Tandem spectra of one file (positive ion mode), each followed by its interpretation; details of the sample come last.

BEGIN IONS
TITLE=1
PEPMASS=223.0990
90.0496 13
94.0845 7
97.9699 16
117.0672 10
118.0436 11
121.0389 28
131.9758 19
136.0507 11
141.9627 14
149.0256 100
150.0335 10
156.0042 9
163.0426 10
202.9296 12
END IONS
Composition C12H15O4+; not identified further. This scan alone may not settle the call. Some main peaks are unassigned, so the spectrum may be mixed. Eluted at 418 s.

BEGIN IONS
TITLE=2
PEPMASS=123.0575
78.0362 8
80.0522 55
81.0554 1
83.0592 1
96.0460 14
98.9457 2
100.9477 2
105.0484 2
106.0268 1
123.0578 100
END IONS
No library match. No confident formula. Precursor loses HCN to 96.0460, HNCO to 80.0522, CH3NO to 78.0362. Small ions: 96.0460 C5H6NO+. Eluted at 418 s.

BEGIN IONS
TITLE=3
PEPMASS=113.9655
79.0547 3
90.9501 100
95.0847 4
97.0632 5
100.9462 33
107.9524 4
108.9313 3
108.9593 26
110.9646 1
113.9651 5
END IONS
Probably not a sample metabolite as such: iron adduct ion, FeC2H4NO+. Eluted at 421 s.

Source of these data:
Organism or sample type: Mus musculus
Instrument: maXis
Material: heart tissue
Health: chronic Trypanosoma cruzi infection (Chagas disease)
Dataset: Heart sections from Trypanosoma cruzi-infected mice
